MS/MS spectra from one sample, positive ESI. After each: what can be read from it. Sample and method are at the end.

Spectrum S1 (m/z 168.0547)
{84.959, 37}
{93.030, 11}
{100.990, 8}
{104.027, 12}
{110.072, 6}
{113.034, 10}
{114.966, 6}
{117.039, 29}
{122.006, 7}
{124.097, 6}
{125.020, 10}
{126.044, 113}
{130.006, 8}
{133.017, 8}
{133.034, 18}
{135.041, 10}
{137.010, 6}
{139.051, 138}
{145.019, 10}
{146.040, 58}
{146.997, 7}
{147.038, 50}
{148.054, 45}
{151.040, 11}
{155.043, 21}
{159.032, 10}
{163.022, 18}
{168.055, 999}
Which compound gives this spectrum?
Precursor loses C2H2O to 126.044. No confident formula. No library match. RT 2.1 min.

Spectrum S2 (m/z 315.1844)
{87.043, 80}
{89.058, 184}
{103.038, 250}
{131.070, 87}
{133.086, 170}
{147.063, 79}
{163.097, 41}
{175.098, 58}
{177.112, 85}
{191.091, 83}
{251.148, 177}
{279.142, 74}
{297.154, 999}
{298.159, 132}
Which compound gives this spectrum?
Probably not a sample metabolite as such: magnesium adduct ion, MgC15H31O3S+. RT 2.1 min.

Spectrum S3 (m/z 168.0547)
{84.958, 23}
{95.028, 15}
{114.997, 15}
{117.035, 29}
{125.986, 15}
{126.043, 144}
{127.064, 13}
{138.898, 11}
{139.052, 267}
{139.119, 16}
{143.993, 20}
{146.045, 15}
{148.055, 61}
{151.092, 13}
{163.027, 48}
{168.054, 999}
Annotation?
Precursor loses C2H2O to 126.043. No confident formula. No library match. RT 2.2 min.

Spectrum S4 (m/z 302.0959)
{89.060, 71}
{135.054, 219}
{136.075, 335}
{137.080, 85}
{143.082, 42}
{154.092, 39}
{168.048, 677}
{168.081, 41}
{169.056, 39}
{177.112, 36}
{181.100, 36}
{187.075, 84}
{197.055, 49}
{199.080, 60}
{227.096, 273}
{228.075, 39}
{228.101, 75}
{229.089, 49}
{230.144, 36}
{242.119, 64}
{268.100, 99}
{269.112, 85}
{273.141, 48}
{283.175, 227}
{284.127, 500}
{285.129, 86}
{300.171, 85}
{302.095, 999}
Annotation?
C15H16N3O2S+; most likely C15H15N3O2S as [M+H]+. No structure assigned. RT 2.2 min.

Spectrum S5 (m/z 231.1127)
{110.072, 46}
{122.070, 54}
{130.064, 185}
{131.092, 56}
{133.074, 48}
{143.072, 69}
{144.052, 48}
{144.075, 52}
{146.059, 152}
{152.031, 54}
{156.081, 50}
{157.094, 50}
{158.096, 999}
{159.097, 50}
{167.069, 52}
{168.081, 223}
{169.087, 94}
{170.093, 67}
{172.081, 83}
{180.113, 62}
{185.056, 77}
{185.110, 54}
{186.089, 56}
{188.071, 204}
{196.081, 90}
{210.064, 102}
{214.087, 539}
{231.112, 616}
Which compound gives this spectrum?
Likely Tetrahydroharman-3-carboxylic acid, CC1NC(C(=O)O)Cc2c1[nH]c1ccccc21 (C13H14N2O2, [M+H]+). Class: Harmala alkaloids. A better scan would help confirm this. RT 2.2 min.
Peak formulas, by exact mass: 130.064 C9H8N+ indolylmethyl (quinolinium); 146.059 C9H8NO+; 156.081 C11H10N+; 158.096 C11H12N+; 168.081 C12H10N+; 231.112 precursor
Ranked candidates for C13H14N2O2 [M+H]+: 0.80 Tetrahydroharman-3-carboxylic acid, CC1NC(C(=O)O)Cc2c1[nH]c1ccccc21; 0.20 none of these

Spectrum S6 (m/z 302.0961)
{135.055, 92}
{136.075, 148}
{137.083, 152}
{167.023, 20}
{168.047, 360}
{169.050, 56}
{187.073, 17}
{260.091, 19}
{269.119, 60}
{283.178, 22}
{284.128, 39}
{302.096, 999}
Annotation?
C15H16N3O2S+; most likely C15H15N3O2S as [M+H]+. No structure assigned. Class: Benzimidazoles. A better scan would help confirm this. RT 2.2 min.
Peak formulas, by exact mass: 135.055 C7H7N2O+; 136.075 C8H10NO+; 137.083 C8H11NO+•; 168.047 C8H10NOS+; 302.096 precursor
Ranked candidates for C15H15N3O2S [M+H]+: 0.14 Cc1c[nH]c(CSc2nc3ccc(O)cc3[nH]2)c(C)c1=O; 0.03 COc1ccnc(CSc2nc3c(O)cccc3[nH]2)c1C (in silico); 0.03 COc1ccnc(CSc2nc3ccc(O)cc3[nH]2)c1C (in silico); 0.80 none of these

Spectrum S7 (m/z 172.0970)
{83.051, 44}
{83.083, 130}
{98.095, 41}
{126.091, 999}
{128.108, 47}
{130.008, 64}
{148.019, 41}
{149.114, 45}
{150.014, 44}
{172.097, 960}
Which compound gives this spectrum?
C8H14NO3+; most likely C8H13NO3 as [M+H]+. No structure assigned. Class: Carboxylic acids and derivatives. A better scan would help confirm this. RT 2.2 min.
Peak formulas, by exact mass: 126.091 C7H12NO+; 172.097 precursor

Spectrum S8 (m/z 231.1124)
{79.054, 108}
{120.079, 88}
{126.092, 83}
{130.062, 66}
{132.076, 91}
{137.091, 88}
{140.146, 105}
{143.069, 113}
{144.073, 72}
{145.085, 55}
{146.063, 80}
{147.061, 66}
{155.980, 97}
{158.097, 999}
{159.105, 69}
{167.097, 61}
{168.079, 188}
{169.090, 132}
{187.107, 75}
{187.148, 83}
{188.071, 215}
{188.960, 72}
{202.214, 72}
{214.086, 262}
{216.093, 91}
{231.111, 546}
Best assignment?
Composition C13H15N2O2+; not identified further. RT 2.2 min.

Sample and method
Organism: Homo sapiens
Acquired on: maXis
Study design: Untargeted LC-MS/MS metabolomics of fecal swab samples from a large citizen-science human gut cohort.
Clinical group: unhealthy (not otherwise specified)
Extract: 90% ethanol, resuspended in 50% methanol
Material: feces
Title: AmericanGut3K dataset
